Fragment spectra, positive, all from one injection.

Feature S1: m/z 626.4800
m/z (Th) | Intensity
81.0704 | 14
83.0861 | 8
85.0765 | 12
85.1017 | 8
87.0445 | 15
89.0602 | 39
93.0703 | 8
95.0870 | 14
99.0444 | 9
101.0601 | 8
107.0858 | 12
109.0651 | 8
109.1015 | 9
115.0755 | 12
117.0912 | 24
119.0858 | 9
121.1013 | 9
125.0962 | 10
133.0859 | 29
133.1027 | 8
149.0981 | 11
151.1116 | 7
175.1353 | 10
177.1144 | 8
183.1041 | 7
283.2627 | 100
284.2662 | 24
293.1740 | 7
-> Ion formula probably C32H68NO10+. (p = 0.62). Observed at 351 s.
Ranked candidates for C32H64O10 [M+NH4]+: CCCCCCCCCCCCCCCC(=O)OCCOCCOCCOCCOCCOCCOCCOCCO 49% | not listed 51%
Assigned peaks: m/z 293.1740 C17H25O4+ | m/z 283.2627 C18H35O2+ | m/z 151.1116 C10H15O+ | m/z 133.0859 C6H13O3+ | m/z 119.0858 C9H11+ | m/z 117.0912 C6H13O2+ | m/z 115.0755 C6H11O2+ | m/z 109.1015 C8H13+ | m/z 109.0651 C7H9O+ | m/z 107.0858 C8H11+ | m/z 101.0601 C5H9O2+ | m/z 99.0444 C5H7O2+ | m/z 93.0703 C7H9+ | m/z 89.0602 C4H9O2+ | m/z 87.0445 C4H7O2+ | m/z 85.1017 C6H13+ | m/z 83.0861 C6H11+ | m/z 81.0704 C6H9+

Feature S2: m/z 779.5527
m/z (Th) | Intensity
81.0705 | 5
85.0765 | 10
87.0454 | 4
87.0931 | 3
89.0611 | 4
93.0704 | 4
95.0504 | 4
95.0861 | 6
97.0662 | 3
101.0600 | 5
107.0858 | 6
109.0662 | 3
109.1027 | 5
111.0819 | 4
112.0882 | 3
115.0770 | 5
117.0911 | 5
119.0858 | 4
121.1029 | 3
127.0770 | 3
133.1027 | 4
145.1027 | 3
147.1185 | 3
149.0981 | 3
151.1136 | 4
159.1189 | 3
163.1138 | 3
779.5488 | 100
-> Ion formula probably C39H80NaO13+. Another ion of the same compound would help confirm this. Observed at 351 s.

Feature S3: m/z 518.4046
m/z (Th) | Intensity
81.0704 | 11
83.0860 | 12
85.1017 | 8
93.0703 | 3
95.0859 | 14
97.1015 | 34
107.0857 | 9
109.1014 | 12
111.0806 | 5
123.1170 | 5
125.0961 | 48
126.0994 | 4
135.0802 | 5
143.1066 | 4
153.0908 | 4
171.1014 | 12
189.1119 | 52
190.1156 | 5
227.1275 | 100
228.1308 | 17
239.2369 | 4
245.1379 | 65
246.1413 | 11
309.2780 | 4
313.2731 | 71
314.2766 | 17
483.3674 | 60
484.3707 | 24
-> Ion formula probably C28H56NO7+. Observed at 351 s.
Assigned peaks: m/z 483.3674 C28H51O6+ (H2O + NH3 lost) | m/z 313.2731 C19H37O3+ | m/z 309.2780 C20H37O2+ | m/z 245.1379 C12H21O5+ | m/z 239.2369 C16H31O+ | m/z 227.1275 C12H19O4+ | m/z 189.1119 C9H17O4+ | m/z 171.1014 C9H15O3+ | m/z 153.0908 C9H13O2+ | m/z 123.1170 C9H15+ | m/z 111.0806 C7H11O+ | m/z 109.1014 C8H13+ | m/z 107.0857 C8H11+ | m/z 97.1015 C7H13+ | m/z 95.0859 C7H11+ | m/z 85.1017 C6H13+ | m/z 83.0860 C6H11+ | m/z 81.0704 C6H9+

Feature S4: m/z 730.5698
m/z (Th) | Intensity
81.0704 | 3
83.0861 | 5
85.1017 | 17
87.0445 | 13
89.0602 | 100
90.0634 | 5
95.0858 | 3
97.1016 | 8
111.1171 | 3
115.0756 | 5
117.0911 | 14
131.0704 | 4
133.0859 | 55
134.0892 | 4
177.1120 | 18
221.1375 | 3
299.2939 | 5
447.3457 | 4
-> Tentatively CCCCCCCCCCCCCCCOCCOCCOCCOCCOCCOCCOCCOCCOCCOCCOCCO or a related isomer (C37H76O12, [M+NH4]+). Likely class: Organooxygen compounds. (p = 0.52). Observed at 351 s.
Ranked candidates for C37H76O12 [M+NH4]+: CCCCCCCCCCCCCCCOCCOCCOCCOCCOCCOCCOCCOCCOCCOCCOCCO 41% | not listed 59%
Assigned peaks: m/z 299.2939 C19H39O2+ | m/z 177.1120 C8H17O4+ | m/z 133.0859 C6H13O3+ | m/z 117.0911 C6H13O2+ | m/z 115.0756 C6H11O2+ | m/z 97.1016 C7H13+ | m/z 89.0602 C4H9O2+ | m/z 87.0445 C4H7O2+ | m/z 85.1017 C6H13+ | m/z 83.0861 C6H11+

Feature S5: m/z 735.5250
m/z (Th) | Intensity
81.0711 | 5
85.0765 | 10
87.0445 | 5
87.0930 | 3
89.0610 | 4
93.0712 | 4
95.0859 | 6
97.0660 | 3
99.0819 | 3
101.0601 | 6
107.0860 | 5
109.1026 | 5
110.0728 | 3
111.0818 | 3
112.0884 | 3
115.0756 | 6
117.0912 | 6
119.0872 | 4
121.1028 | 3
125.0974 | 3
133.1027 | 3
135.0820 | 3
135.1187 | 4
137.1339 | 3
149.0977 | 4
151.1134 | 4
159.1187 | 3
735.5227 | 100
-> Ion formula probably C37H76NaO12+. Another ion of the same compound would help confirm this. Observed at 352 s.

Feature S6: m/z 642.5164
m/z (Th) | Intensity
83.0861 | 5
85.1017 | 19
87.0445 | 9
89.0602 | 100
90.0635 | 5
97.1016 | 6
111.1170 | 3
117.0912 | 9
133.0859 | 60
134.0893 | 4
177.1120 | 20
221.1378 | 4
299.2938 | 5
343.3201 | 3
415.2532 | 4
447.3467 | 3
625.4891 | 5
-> Tentatively CCCCCCCCCCCCCCCOCCOCCOCCOCCOCCOCCOCCOCCOCCO or a related isomer (C33H68O10, [M+NH4]+). Likely class: Organooxygen compounds. (p = 0.52). Observed at 352 s.
Ranked candidates for C33H68O10 [M+NH4]+: CCCCCCCCCCCCCCCOCCOCCOCCOCCOCCOCCOCCOCCOCCO 52% | not listed 48%
Assigned peaks: m/z 625.4891 C33H69O10+ (NH3 lost) | m/z 415.2532 C18H39O10+ | m/z 299.2938 C19H39O2+ | m/z 177.1120 C8H17O4+ | m/z 133.0859 C6H13O3+ | m/z 117.0912 C6H13O2+ | m/z 97.1016 C7H13+ | m/z 89.0602 C4H9O2+ | m/z 87.0445 C4H7O2+ | m/z 85.1017 C6H13+ | m/z 83.0861 C6H11+

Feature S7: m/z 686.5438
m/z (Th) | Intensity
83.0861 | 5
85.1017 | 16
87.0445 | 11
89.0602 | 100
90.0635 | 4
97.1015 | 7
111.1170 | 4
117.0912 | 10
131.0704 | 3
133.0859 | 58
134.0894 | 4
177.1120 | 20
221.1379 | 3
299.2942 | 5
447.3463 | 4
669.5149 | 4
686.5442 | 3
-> Tentatively CCCCCCCCCCCCCCCOCCOCCOCCOCCOCCOCCOCCOCCOCCOCCO or a related isomer (C35H72O11, [M+NH4]+). Likely class: Organooxygen compounds. (p = 0.52). Observed at 352 s.
Ranked candidates for C35H72O11 [M+NH4]+: CCCCCCCCCCCCCCCOCCOCCOCCOCCOCCOCCOCCOCCOCCOCCO 40% | not listed 60%
Assigned peaks: m/z 686.5442 C35H76NO11+ (precursor) | m/z 299.2942 C19H39O2+ | m/z 177.1120 C8H17O4+ | m/z 133.0859 C6H13O3+ | m/z 117.0912 C6H13O2+ | m/z 111.1170 C8H15+ | m/z 97.1015 C7H13+ | m/z 89.0602 C4H9O2+ | m/z 87.0445 C4H7O2+ | m/z 85.1017 C6H13+ | m/z 83.0861 C6H11+

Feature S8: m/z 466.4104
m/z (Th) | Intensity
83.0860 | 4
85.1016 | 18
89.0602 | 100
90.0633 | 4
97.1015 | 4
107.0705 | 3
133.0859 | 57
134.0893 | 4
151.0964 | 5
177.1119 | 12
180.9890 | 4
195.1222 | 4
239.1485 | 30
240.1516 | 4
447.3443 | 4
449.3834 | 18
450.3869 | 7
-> Tentatively CCCCCCCCCCCCCCCOCCOCCOCCOCCOCCO or a related isomer (C25H52O6, [M+NH4]+). Likely class: Organooxygen compounds. (p = 0.54). Observed at 353 s.
Ranked candidates for C25H52O6 [M+NH4]+: CCCCCCCCCCCCCCCOCCOCCOCCOCCOCCO 54% | not listed 46%
Assigned peaks: m/z 449.3834 C25H53O6+ (NH3 lost) | m/z 239.1485 C10H23O6+ | m/z 151.0964 C6H15O4+ | m/z 97.1015 C7H13+ | m/z 85.1016 C6H13+

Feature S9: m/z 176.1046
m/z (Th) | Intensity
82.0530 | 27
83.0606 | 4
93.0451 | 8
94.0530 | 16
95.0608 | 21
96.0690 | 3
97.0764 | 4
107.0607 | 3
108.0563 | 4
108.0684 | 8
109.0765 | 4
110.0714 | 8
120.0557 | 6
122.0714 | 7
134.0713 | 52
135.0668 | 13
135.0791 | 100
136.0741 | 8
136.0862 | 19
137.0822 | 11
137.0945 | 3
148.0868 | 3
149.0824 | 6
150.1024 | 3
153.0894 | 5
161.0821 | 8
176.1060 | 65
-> By mass alone: 137.0822 C6H9N4+, 136.0862 C7H10N3+, 134.0713 C7H8N3+. Observed at 354 s.

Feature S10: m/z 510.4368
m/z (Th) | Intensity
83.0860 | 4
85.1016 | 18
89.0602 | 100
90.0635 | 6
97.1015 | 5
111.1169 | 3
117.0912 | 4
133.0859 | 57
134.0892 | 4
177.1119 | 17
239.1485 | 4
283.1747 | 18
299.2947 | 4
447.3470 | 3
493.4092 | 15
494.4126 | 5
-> Tentatively CCCCCCCCCCCCCCCOCCOCCOCCOCCOCCOCCO or a related isomer (C27H56O7, [M+NH4]+). Likely class: Organooxygen compounds. (p = 0.51). Observed at 354 s.
Ranked candidates for C27H56O7 [M+NH4]+: CCCCCCCCCCCCCCCOCCOCCOCCOCCOCCOCCO 51% | not listed 49%
Assigned peaks: m/z 493.4092 C27H57O7+ (NH3 lost) | m/z 283.1747 C12H27O7+ | m/z 97.1015 C7H13+ | m/z 85.1016 C6H13+

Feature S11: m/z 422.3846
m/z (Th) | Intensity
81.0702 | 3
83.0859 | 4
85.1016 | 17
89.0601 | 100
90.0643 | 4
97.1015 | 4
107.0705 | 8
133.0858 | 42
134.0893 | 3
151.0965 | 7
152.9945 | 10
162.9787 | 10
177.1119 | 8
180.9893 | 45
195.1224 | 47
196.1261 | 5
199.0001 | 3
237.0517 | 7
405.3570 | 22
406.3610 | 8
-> Tentatively 2-[2-[2-(2-pentadecoxyethoxy)ethoxy]ethoxy]ethanol, CCCCCCCCCCCCCCCOCCOCCOCCOCCO or a related isomer (C23H48O5, [M+NH4]+). (p = 0.50). Observed at 354 s.
Ranked candidates for C23H48O5 [M+NH4]+: 2-[2-[2-(2-pentadecoxyethoxy)ethoxy]ethoxy]ethanol, CCCCCCCCCCCCCCCOCCOCCOCCOCCO 42% | not listed 58%
Assigned peaks: m/z 405.3570 C23H49O5+ (NH3 lost) | m/z 195.1224 C8H19O5+ | m/z 151.0965 C6H15O4+ | m/z 107.0705 C4H11O3+ | m/z 97.1015 C7H13+ | m/z 85.1016 C6H13+

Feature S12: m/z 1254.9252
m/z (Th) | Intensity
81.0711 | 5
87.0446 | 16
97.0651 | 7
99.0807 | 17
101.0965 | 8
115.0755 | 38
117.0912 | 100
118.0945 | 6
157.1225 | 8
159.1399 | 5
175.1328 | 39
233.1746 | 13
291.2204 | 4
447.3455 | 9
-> [M+NH4]+ of C63H128O22, probably CC(O)COC(C)COC(C)COC(C)COC(C)COC(C)COC(C)COC(C)COC(C)COC(C)COC(C)COC(C)COC(C)COC(C)COC(C)COC(C)COC(C)COC(C)COC(C)COC(C)COC(C)CO. (p = 0.77). Observed at 355 s.
Ranked candidates for C63H128O22 [M+NH4]+: CC(O)COC(C)COC(C)COC(C)COC(C)COC(C)COC(C)COC(C)COC(C)COC(C)COC(C)COC(C)COC(C)COC(C)COC(C)COC(C)COC(C)COC(C)COC(C)COC(C)COC(C)CO 77% | not listed 23%
Assigned peaks: m/z 447.3455 C28H47O4+ | m/z 233.1746 C12H25O4+ | m/z 175.1328 C9H19O3+ | m/z 157.1225 C9H17O2+ | m/z 117.0912 C6H13O2+ | m/z 115.0755 C6H11O2+ | m/z 101.0965 C6H13O+ | m/z 99.0807 C6H11O+ | m/z 97.0651 C6H9O+ | m/z 87.0446 C4H7O2+

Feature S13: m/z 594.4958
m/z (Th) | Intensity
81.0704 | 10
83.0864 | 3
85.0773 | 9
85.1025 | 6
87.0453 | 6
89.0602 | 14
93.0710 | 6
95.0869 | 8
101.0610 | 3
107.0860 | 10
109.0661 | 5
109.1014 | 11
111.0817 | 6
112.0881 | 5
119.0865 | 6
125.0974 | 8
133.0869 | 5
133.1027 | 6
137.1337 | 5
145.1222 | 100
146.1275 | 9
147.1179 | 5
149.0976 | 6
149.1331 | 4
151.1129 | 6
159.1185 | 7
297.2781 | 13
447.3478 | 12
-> By mass alone: 109.1014 C8H13+, 107.0860 C8H11+, 89.0602 C4H9O2+, 81.0704 C6H9+. Observed at 355 s.

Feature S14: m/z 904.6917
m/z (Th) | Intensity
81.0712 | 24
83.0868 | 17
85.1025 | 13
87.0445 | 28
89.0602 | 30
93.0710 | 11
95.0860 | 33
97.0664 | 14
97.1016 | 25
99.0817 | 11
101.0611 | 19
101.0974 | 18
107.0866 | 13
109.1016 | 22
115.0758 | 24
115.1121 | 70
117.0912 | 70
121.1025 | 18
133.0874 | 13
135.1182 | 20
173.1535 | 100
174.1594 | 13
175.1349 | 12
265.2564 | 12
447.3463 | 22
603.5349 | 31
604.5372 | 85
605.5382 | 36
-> Ion C46H98NO15+, likely [M+NH4]+ of C46H94O15; structure open. This scan alone may not settle the call. (p = 0.82). Observed at 356 s.
Ranked candidates for C46H94O15 [M+NH4]+: CCCCCCCCCCCCCCCCCCOCCOCCOCCOCCOCCOCCOCCOCCOCCOCCOCCOCCOCCOCCO 39% | not listed 61%
Assigned peaks: m/z 447.3463 C28H47O4+ | m/z 175.1349 C12H17N+• | m/z 173.1535 C10H21O2+ | m/z 117.0912 C6H13O2+ | m/z 115.1121 C7H15O+ | m/z 115.0758 C6H11O2+ | m/z 109.1016 C8H13+ | m/z 97.1016 C7H13+ | m/z 95.0860 C7H11+ | m/z 89.0602 C4H9O2+ | m/z 87.0445 C4H7O2+

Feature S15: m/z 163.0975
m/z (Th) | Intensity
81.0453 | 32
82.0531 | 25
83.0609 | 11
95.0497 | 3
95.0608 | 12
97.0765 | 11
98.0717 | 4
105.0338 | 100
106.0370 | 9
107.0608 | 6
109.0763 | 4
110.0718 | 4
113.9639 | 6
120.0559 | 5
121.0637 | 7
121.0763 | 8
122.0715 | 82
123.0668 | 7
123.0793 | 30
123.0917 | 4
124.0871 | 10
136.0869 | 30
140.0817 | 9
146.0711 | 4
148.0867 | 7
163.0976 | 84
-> Composition C8H11N4+; not identified further. (p = 1.00). Observed at 356 s.
Assigned peaks: m/z 163.0976 C8H11N4+ (precursor) | m/z 146.0711 C8H8N3+ (NH3 lost) | m/z 136.0869 C7H10N3+ (HCN lost) | m/z 124.0871 C6H10N3+ (C2HN lost) | m/z 122.0715 C6H8N3+ (C2H3N lost) | m/z 121.0763 C7H9N2+ (CH2N2 lost) | m/z 120.0559 C6H6N3+ (C2H5N lost) | m/z 109.0763 C6H9N2+ (C2H2N2 lost) | m/z 107.0608 C6H7N2+ (C2H4N2 lost) | m/z 98.0717 C4H8N3+ (C4H3N lost) | m/z 97.0765 C5H9N2+ (C3H2N2 lost) | m/z 95.0608 C5H7N2+ (C3H4N2 lost) | m/z 83.0609 C4H7N2+ (C4H4N2 lost) | m/z 81.0453 C4H5N2+ (C4H6N2 lost)

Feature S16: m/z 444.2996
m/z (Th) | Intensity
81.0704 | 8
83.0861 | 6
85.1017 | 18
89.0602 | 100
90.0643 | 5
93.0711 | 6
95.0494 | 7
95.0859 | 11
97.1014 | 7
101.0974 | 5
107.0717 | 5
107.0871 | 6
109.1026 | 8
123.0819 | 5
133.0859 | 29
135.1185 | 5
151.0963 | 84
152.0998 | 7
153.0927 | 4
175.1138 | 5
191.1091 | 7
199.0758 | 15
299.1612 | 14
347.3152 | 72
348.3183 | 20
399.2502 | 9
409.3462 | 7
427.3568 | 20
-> Tentatively 2-[2-(2-tetradecoxyethoxy)ethoxy]ethyl hydrogen sulfate, CCCCCCCCCCCCCCOCCOCCOCCOS(=O)(=O)O or a related isomer (C20H42O7S, [M+NH4]+). (p = 0.57). Observed at 357 s.
Ranked candidates for C20H42O7S [M+NH4]+: 2-[2-(2-tetradecoxyethoxy)ethoxy]ethyl hydrogen sulfate, CCCCCCCCCCCCCCOCCOCCOCCOS(=O)(=O)O 57% | not listed 43%
Assigned peaks: m/z 347.3152 C20H43O4+ (H3NO3S lost) | m/z 191.1091 C9H19O2S+ | m/z 151.0963 C6H15O4+ | m/z 133.0859 C6H13O3+ | m/z 97.1014 C7H13+ | m/z 95.0859 C7H11+ | m/z 95.0494 C6H7O+ | m/z 89.0602 C4H9O2+ | m/z 85.1017 C6H13+ | m/z 83.0861 C6H11+ | m/z 81.0704 C6H9+

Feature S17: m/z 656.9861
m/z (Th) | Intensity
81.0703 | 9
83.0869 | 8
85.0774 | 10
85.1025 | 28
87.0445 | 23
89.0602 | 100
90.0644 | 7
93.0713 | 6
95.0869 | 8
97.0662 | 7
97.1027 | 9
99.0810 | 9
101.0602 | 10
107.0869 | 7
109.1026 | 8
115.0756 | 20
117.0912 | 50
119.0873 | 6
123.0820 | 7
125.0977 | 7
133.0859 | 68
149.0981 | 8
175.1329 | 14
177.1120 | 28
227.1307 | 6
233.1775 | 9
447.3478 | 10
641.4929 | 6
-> By mass alone: 133.0859 C6H13O3+, 117.0912 C6H13O2+, 115.0756 C6H11O2+, 101.0602 C5H9O2+, 99.0810 C6H11O+, 89.0602 C4H9O2+, 87.0445 C4H7O2+, 81.0703 C6H9+. Often a marker: 133.0859 (polyethylene glycol unit), 89.0602 (polyethylene glycol unit); isomers are possible. Observed at 358 s.

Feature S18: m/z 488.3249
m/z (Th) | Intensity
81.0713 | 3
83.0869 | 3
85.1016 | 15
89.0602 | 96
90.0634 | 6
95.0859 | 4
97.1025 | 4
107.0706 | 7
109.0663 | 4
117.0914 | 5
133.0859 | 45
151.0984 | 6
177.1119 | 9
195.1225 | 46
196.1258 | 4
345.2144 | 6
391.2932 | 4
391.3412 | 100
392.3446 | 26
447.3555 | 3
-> [M+NH4]+ of C22H46O8S; probably CCCCCCCCCCCCCCOCCOCCOCCOCCOS(=O)(=O)O or a near isomer. Likely class: Organic sulfuric acids and derivatives. (p = 0.73). Observed at 359 s.
Ranked candidates for C22H46O8S [M+NH4]+: CCCCCCCCCCCCCCOCCOCCOCCOCCOS(=O)(=O)O 73% | not listed 27%
Assigned peaks: m/z 391.3412 C22H47O5+ (H3NO3S lost) | m/z 195.1225 C8H19O5+ | m/z 177.1119 C8H17O4+ | m/z 133.0859 C6H13O3+ | m/z 117.0914 C6H13O2+ | m/z 107.0706 C4H11O3+ | m/z 89.0602 C4H9O2+ | m/z 85.1016 C6H13+

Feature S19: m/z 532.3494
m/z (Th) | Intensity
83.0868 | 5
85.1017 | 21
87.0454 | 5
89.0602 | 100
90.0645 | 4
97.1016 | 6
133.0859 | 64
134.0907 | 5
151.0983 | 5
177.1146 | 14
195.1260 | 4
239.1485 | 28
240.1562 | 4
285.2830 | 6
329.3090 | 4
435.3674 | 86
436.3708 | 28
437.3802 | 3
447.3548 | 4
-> Tentatively CCCCCCCCCCCCCCOCCOCCOCCOCCOCCOS(=O)(=O)O or a related isomer (C24H50O9S, [M+NH4]+). Likely class: Organic sulfuric acids and derivatives. (p = 0.59). Observed at 361 s.
Ranked candidates for C24H50O9S [M+NH4]+: CCCCCCCCCCCCCCOCCOCCOCCOCCOCCOS(=O)(=O)O 59% | not listed 41%
Assigned peaks: m/z 435.3674 C24H51O6+ (H3NO3S lost) | m/z 239.1485 C10H23O6+ | m/z 177.1146 C11H15NO+• | m/z 133.0859 C6H13O3+ | m/z 97.1016 C7H13+ | m/z 89.0602 C4H9O2+ | m/z 85.1017 C6H13+

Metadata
Listed for the study as a whole: Homo sapiens, environmental samples
Instrument: Orbitrap (Q-Exactive)
Preparation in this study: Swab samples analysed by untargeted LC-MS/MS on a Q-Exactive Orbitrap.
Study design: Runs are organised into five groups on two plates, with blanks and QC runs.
Sample metadata: material: swab
MassIVE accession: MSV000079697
